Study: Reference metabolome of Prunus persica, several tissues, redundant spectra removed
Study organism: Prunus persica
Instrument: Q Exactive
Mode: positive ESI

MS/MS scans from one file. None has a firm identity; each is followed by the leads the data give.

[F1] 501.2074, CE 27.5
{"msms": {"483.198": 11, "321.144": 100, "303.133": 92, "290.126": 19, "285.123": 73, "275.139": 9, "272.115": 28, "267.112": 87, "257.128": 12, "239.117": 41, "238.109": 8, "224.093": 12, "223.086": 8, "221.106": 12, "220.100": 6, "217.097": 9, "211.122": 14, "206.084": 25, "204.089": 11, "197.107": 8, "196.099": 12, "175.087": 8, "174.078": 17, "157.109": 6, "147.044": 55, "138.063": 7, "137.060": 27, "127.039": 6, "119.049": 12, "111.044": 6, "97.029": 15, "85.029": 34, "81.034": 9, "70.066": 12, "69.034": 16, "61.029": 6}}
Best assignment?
Mass differences fit H2O to 483.198, C6H12O6 to 321.144. Fragments with one fitting formula: 157.109 C6H13N4O+, 127.039 C6H7O3+, 111.044 C6H7O2+, 97.029 C5H5O2+, 85.029 C4H5O2+, 81.034 C5H5O+, 70.066 C4H8N+, 69.034 C4H5O+, 61.029 C2H5O2+.

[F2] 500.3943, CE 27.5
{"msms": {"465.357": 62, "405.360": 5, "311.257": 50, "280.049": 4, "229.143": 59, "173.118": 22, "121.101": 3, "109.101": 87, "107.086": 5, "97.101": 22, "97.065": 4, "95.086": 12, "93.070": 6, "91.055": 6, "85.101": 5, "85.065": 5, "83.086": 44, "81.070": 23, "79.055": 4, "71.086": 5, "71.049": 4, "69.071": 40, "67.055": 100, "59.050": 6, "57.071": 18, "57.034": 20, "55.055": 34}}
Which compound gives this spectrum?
C28H54NO6+; most likely C28H50O6 as [M+NH4]+. No structure assigned. Likely class: Glycerolipids. Confidence 0.95.
Annotated peaks: 55.055 = C4H7+ | 57.034 = C3H5O+ | 57.071 = C4H9+ | 59.050 = C3H7O+ | 67.055 = C5H7+ | 69.071 = C5H9+ | 71.086 = C5H11+ | 81.070 = C6H9+ | 83.086 = C6H11+ | 85.065 = C5H9O+ | 85.101 = C6H13+ | 91.055 = C7H7+ | 93.070 = C7H9+ | 95.086 = C7H11+ | 97.101 = C7H13+ | 107.086 = C8H11+ | 109.101 = C8H13+ | 173.118 = C9H17O3+ | 229.143 = C12H21O4+ | 311.257 = C19H35O3+ | 465.357 = C28H49O5+ (H2O + NH3 lost)

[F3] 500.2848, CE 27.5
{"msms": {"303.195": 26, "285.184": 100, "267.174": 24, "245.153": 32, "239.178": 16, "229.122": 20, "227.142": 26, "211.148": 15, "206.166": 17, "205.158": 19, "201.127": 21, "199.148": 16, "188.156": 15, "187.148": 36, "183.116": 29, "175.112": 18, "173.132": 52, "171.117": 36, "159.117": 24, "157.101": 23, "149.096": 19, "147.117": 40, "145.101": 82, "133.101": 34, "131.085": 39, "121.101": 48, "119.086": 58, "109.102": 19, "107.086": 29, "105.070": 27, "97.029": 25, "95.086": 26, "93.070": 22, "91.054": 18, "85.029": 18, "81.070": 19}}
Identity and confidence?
C25H42NO9+; most likely C25H38O9 as [M+NH4]+. No structure assigned. Confidence 0.93.
Annotated peaks: 81.070 = C6H9+ | 85.029 = C4H5O2+ | 91.054 = C7H7+ | 93.070 = C7H9+ | 95.086 = C7H11+ | 97.029 = C5H5O2+ | 105.070 = C8H9+ | 107.086 = C8H11+ | 109.102 = C8H13+ | 119.086 = C9H11+ | 121.101 = C9H13+ | 131.085 = C10H11+ | 133.101 = C10H13+ | 145.101 = C11H13+ | 147.117 = C11H15+ | 149.096 = C10H13O+ | 157.101 = C12H13+ | 159.117 = C12H15+ | 171.117 = C13H15+ | 173.132 = C13H17+ | 175.112 = C12H15O+ | 183.116 = C14H15+ | 187.148 = C14H19+ | 188.156 = C14H20+• | 199.148 = C15H19+ | 201.127 = C14H17O+ | 205.158 = C14H21O+ | 206.166 = C14H22O+• | 211.148 = C16H19+ | 227.142 = C16H19O+ | 229.122 = C15H17O2+ | 245.153 = C16H21O2+ | 303.195 = C19H27O3+

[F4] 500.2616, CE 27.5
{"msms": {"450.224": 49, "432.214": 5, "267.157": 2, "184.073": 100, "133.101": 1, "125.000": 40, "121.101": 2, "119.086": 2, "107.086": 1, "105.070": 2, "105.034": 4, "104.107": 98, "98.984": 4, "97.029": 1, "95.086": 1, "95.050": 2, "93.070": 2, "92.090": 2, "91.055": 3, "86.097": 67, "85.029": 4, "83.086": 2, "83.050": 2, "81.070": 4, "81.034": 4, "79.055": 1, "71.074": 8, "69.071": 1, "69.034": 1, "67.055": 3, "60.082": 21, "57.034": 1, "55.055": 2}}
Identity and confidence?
Tentatively the lipid LPC 13:1;O3 (C21H42NO10P, [M+H]+). Confidence 0.54.
Annotated peaks: 60.082 = C3H10N+ | 81.034 = C5H5O+ | 81.070 = C6H9+ | 85.029 = C4H5O2+ | 86.097 = C5H12N+ | 104.107 = C5H14NO+ | 125.000 = C2H6O4P+ | 184.073 = C5H15NO4P+ | 432.214 = C20H35NO7P+ (CH8O3 lost) | 450.224 = C20H37NO8P+ (CH6O2 lost)

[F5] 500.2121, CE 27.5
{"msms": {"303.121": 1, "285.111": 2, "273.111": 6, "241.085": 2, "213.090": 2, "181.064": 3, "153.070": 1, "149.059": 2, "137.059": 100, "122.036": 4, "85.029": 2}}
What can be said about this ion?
Tentatively COc1cc(C(CO)C(O)c2ccc(OC3OC(CO)C(O)C(O)C3O)c(OC)c2)ccc1O or a related isomer (C23H30O11, [M+NH4]+). Confidence 0.50.
Possible structures for C23H30O11 [M+NH4]+ (probability): Hovetrichoside A, COc1cc(C(CO)C(OC2OC(CO)C(O)C(O)C2O)c2ccc(O)c(OC)c2)ccc1O: 0.12 | COc1cc(C(CO)C(O)c2ccc(OC3OC(CO)C(O)C(O)C3O)c(OC)c2)ccc1O: 0.11 | not listed: 0.77
Annotated peaks: 137.059 = C8H9O2+

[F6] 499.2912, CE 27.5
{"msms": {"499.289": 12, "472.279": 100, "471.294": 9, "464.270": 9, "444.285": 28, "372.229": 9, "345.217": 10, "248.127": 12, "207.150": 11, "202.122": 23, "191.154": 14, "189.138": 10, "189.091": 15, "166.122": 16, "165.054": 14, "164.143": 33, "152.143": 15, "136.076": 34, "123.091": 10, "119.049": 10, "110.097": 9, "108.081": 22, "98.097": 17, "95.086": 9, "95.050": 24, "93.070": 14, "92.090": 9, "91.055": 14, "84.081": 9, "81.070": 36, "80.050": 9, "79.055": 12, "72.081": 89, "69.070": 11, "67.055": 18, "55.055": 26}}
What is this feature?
Formula candidates: C27H39N4O5+, score 0.11. Fragments with one fitting formula: 164.143 C11H18N+, 152.143 C10H18N+, 136.076 C8H10NO+, 123.091 C7H11N2+, 110.097 C7H12N+, 108.081 C7H10N+, 98.097 C6H12N+, 95.086 C7H11+, 95.050 C6H7O+, 93.070 C7H9+, 91.055 C7H7+, 84.081 C5H10N+, 81.070 C6H9+, 80.050 C5H6N+, 79.055 C6H7+, 72.081 C4H10N+, 69.070 C5H9+, 67.055 C5H7+.

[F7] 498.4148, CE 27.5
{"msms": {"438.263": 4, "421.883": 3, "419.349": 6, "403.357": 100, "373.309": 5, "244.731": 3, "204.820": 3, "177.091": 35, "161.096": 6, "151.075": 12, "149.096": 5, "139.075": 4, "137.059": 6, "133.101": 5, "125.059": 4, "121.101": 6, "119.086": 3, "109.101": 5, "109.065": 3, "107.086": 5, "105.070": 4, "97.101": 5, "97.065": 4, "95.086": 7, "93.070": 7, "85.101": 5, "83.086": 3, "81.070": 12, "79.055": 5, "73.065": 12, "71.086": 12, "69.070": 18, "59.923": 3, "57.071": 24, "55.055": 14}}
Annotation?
Formula candidates: C29H56NO5+, score 0.87. If C29H56NO5+: fragment formulas: 403.357 C27H47O2+, 177.091 C11H13O2+, 161.096 C11H13O+, 151.075 C9H11O2+, 149.096 C10H13O+, 137.059 C8H9O2+, 133.101 C10H13+, 121.101 C9H13+, 109.101 C8H13+, 107.086 C8H11+, 105.070 C8H9+, 97.101 C7H13+, 95.086 C7H11+, 93.070 C7H9+, 85.101 C6H13+, 81.070 C6H9+, 79.055 C6H7+, 73.065 C4H9O+, 71.086 C5H11+, 69.070 C5H9+, 57.071 C4H9+, 55.055 C4H7+.

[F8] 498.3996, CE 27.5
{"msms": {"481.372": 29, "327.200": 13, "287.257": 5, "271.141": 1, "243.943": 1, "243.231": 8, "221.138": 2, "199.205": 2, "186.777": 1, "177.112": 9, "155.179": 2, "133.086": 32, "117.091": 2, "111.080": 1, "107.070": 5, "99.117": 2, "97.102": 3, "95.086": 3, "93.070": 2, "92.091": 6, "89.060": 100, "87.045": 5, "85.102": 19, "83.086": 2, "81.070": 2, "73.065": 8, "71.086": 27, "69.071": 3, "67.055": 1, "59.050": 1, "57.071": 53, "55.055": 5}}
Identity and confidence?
Tentatively CCCCCCCCCCCOCCOCCOCCOCCOCCOCCOCCO or a related isomer (C25H52O8, [M+NH4]+). Confidence 0.52.
Possible structures for C25H52O8 [M+NH4]+ (probability): CCCCCCCCCCOCC(C)OCCOCCOCCOCCOCCOCCO: 0.30 | CCCCCCCCCCCOCCOCCOCCOCCOCCOCCOCCO: 0.12 | not listed: 0.58
Annotated peaks: 55.055 = C4H7+ | 57.071 = C4H9+ | 71.086 = C5H11+ | 73.065 = C4H9O+ | 85.102 = C6H13+ | 87.045 = C4H7O2+ | 89.060 = C4H9O2+ | 107.070 = C4H11O3+ | 133.086 = C6H13O3+ | 177.112 = C8H17O4+ | 243.231 = C15H31O2+ | 327.200 = C14H31O8+ | 481.372 = C25H53O8+ (NH3 lost)

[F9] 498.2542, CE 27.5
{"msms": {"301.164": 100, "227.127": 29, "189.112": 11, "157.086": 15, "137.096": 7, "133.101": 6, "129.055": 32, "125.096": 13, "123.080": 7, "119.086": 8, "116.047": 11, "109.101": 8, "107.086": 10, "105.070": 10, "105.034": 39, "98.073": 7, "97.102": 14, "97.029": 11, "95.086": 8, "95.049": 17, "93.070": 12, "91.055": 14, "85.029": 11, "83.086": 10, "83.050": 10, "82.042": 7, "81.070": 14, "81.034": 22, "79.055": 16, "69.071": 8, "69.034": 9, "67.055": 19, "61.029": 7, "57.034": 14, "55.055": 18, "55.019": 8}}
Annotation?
C21H40NO12+; most likely C21H36O12 as [M+NH4]+. No structure assigned. Confidence 0.80.
Annotated peaks: 55.019 = C3H3O+ | 55.055 = C4H7+ | 57.034 = C3H5O+ | 61.029 = C2H5O2+ | 67.055 = C5H7+ | 69.034 = C4H5O+ | 69.071 = C5H9+ | 79.055 = C6H7+ | 81.034 = C5H5O+ | 81.070 = C6H9+ | 83.050 = C5H7O+ | 83.086 = C6H11+ | 85.029 = C4H5O2+ | 91.055 = C7H7+ | 93.070 = C7H9+ | 95.049 = C6H7O+ | 95.086 = C7H11+ | 97.029 = C5H5O2+ | 97.102 = C7H13+ | 105.034 = C7H5O+ | 105.070 = C8H9+ | 107.086 = C8H11+ | 109.101 = C8H13+ | 119.086 = C9H11+ | 123.080 = C8H11O+ | 125.096 = C8H13O+ | 129.055 = C6H9O3+ | 133.101 = C10H13+ | 137.096 = C9H13O+ | 157.086 = C8H13O3+ | 189.112 = C9H17O4+ | 227.127 = C12H19O4+ | 301.164 = C15H25O6+

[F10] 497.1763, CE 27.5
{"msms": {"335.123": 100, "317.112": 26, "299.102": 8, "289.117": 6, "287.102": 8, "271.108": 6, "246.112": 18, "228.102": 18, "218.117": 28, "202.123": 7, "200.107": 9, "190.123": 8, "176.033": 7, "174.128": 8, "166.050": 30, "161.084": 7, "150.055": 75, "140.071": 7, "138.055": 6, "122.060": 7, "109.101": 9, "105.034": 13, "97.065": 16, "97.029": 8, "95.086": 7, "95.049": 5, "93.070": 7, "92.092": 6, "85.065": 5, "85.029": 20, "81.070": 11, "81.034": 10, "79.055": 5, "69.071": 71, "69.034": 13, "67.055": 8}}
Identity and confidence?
Best ion formula, uncertain: C22H29N2O11+. Confidence 0.76.
Annotated peaks: 67.055 = C5H7+ | 69.034 = C4H5O+ | 69.071 = C5H9+ | 79.055 = C6H7+ | 81.034 = C5H5O+ | 81.070 = C6H9+ | 85.029 = C4H5O2+ | 85.065 = C5H9O+ | 93.070 = C7H9+ | 95.049 = C6H7O+ | 95.086 = C7H11+ | 97.029 = C5H5O2+ | 97.065 = C6H9O+ | 105.034 = C7H5O+ | 109.101 = C8H13+ | 122.060 = C7H8NO+ | 138.055 = C7H8NO2+ | 140.071 = C7H10NO2+ | 150.055 = C8H8NO2+ | 166.050 = C8H8NO3+ | 174.128 = C12H16N+ | 190.123 = C12H16NO+ | 200.107 = C13H14NO+ | 202.123 = C13H16NO+ | 218.117 = C13H16NO2+ | 228.102 = C14H14NO2+ | 271.108 = C15H15N2O3+ | 287.102 = C15H15N2O4+ | 299.102 = C16H15N2O4+ | 317.112 = C16H17N2O5+ | 335.123 = C16H19N2O6+

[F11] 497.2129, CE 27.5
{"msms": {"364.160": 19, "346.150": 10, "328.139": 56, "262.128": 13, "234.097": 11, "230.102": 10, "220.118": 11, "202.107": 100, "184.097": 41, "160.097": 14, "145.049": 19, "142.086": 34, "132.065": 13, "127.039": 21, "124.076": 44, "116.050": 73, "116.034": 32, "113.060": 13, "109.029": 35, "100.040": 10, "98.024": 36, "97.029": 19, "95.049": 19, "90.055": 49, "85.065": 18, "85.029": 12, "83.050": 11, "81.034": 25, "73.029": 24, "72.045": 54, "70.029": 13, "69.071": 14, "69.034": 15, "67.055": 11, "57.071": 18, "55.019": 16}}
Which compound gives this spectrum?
Formula candidates: C23H33N2O10+, score 0.49. Fragments with one fitting formula: 142.086 C7H12NO2+, 132.065 C5H10NO3+, 127.039 C6H7O3+, 124.076 C7H10NO+, 116.050 C8H6N+, 116.034 C4H6NO3+, 113.060 C6H9O2+, 109.029 C6H5O2+, 100.040 C4H6NO2+, 98.024 C4H4NO2+, 97.029 C5H5O2+, 95.049 C6H7O+, 90.055 C3H8NO2+, 85.065 C5H9O+, 85.029 C4H5O2+, 83.050 C5H7O+, 81.034 C5H5O+, 73.029 C3H5O2+, 72.045 C3H6NO+, 70.029 C3H4NO+, 69.071 C5H9+, 69.034 C4H5O+.

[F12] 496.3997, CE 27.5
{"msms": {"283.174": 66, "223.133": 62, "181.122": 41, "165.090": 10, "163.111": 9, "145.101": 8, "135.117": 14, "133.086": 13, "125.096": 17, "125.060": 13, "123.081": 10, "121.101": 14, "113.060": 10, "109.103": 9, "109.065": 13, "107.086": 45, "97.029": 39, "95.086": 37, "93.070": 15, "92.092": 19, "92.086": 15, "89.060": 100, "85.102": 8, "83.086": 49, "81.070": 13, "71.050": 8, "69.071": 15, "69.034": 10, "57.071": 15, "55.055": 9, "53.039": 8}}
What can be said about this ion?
Best ion formula, uncertain: C29H54NO5+. Confidence 0.80.
Annotated peaks: 53.039 = C4H5+ | 55.055 = C4H7+ | 57.071 = C4H9+ | 69.034 = C4H5O+ | 69.071 = C5H9+ | 71.050 = C4H7O+ | 81.070 = C6H9+ | 83.086 = C6H11+ | 85.102 = C6H13+ | 93.070 = C7H9+ | 95.086 = C7H11+ | 97.029 = C5H5O2+ | 107.086 = C8H11+ | 109.065 = C7H9O+ | 113.060 = C6H9O2+ | 121.101 = C9H13+ | 123.081 = C8H11O+ | 125.060 = C7H9O2+ | 125.096 = C8H13O+ | 135.117 = C10H15+ | 145.101 = C11H13+ | 163.111 = C11H15O+ | 165.090 = C10H13O2+ | 181.122 = C11H17O2+ | 223.133 = C13H19O3+

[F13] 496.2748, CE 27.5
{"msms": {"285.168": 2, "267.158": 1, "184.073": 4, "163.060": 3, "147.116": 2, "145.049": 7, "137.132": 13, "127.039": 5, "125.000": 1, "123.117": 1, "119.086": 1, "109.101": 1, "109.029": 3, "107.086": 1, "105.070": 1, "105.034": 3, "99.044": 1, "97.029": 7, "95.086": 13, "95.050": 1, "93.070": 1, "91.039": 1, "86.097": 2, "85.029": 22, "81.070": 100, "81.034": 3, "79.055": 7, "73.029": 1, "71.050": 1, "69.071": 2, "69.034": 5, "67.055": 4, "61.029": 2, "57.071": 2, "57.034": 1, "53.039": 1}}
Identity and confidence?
Tentatively Jasminoside N, CC(C)=CCCC(C)=CCOC1OC(COC2OC(CO)C(O)C(O)C2O)C(O)C(O)C1O or a related isomer (C22H38O11, [M+NH4]+). Confidence 0.50.
Possible structures for C22H38O11 [M+NH4]+ (probability): Jasminoside N, CC(C)=CCCC(C)=CCOC1OC(COC2OC(CO)C(O)C(O)C2O)C(O)C(O)C1O: 0.12 | C=CC(C)(CCC=C(C)C)OC1OC(CO)C(OC2OC(CO)C(O)C(O)C2O)C(O)C1O: 0.09 | CC(C)=CCCC(C)=CCOC1OC(CO)C(OC2OC(CO)C(O)C(O)C2O)C(O)C1O: 0.06 | C=CC(C)(CCC=C(C)C)OC1OC(COC2OC(CO)C(O)C(O)C2O)C(O)C(O)C1O (in silico): 0.03 | not listed: 0.70
Annotated peaks: 69.034 = C4H5O+ | 79.055 = C6H7+ | 81.070 = C6H9+ | 85.029 = C4H5O2+ | 95.086 = C7H11+ | 97.029 = C5H5O2+ | 127.039 = C6H7O3+ | 137.132 = C10H17+ | 145.049 = C6H9O4+

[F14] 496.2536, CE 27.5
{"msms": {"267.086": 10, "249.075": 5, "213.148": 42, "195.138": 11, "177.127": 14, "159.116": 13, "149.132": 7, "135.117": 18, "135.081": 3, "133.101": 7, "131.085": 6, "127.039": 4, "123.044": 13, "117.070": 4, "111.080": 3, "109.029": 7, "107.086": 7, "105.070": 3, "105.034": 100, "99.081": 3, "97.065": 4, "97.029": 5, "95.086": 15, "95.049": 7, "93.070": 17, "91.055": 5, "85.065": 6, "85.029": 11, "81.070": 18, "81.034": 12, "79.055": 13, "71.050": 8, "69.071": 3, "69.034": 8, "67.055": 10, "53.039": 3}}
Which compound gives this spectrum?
Best ion formula, uncertain: C25H38NO9+. Confidence 0.61.
Annotated peaks: 67.055 = C5H7+ | 69.034 = C4H5O+ | 71.050 = C4H7O+ | 79.055 = C6H7+ | 81.034 = C5H5O+ | 81.070 = C6H9+ | 85.029 = C4H5O2+ | 85.065 = C5H9O+ | 91.055 = C7H7+ | 93.070 = C7H9+ | 95.049 = C6H7O+ | 95.086 = C7H11+ | 97.029 = C5H5O2+ | 105.034 = C7H5O+ | 107.086 = C8H11+ | 109.029 = C6H5O2+ | 117.070 = C9H9+ | 123.044 = C7H7O2+ | 127.039 = C6H7O3+ | 131.085 = C10H11+ | 133.101 = C10H13+ | 135.117 = C10H15+ | 149.132 = C11H17+ | 159.116 = C12H15+ | 177.127 = C12H17O+ | 195.138 = C12H19O2+ | 213.148 = C12H21O3+ | 267.086 = C13H15O6+

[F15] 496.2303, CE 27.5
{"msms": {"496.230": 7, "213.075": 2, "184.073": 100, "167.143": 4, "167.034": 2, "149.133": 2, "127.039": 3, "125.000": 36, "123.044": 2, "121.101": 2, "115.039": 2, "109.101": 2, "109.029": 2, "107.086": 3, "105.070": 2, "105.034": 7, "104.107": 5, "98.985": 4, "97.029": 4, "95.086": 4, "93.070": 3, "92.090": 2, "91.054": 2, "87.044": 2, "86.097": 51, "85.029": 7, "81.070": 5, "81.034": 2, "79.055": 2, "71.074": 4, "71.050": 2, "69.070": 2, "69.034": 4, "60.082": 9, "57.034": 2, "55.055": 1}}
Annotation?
Formula candidates: C21H39NO10P+, score 0.34. Fragments with one fitting formula: 86.097 C5H12N+, 85.029 C4H5O2+.

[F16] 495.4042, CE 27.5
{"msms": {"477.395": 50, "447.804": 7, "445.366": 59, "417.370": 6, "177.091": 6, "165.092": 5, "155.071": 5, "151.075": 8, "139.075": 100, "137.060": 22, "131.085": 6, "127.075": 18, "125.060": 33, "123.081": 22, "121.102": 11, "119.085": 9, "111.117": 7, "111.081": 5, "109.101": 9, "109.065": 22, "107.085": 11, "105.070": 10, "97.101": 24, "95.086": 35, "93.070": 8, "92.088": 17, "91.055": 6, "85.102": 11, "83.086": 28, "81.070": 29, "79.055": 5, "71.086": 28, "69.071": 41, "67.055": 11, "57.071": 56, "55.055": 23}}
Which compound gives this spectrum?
C30H55O5+; most likely C30H54O5 as [M+H]+. No structure assigned. Confidence 0.85.
Annotated peaks: 55.055 = C4H7+ | 57.071 = C4H9+ | 67.055 = C5H7+ | 69.071 = C5H9+ | 71.086 = C5H11+ | 79.055 = C6H7+ | 81.070 = C6H9+ | 83.086 = C6H11+ | 85.102 = C6H13+ | 91.055 = C7H7+ | 93.070 = C7H9+ | 95.086 = C7H11+ | 97.101 = C7H13+ | 105.070 = C8H9+ | 107.085 = C8H11+ | 109.065 = C7H9O+ | 109.101 = C8H13+ | 111.081 = C7H11O+ | 111.117 = C8H15+ | 119.085 = C9H11+ | 121.102 = C9H13+ | 123.081 = C8H11O+ | 125.060 = C7H9O2+ | 127.075 = C7H11O2+ | 131.085 = C10H11+ | 137.060 = C8H9O2+ | 139.075 = C8H11O2+ | 151.075 = C9H11O2+ | 155.071 = C8H11O3+ | 165.092 = C10H13O2+ | 177.091 = C11H13O2+ | 477.395 = C30H53O4+ (H2O lost)
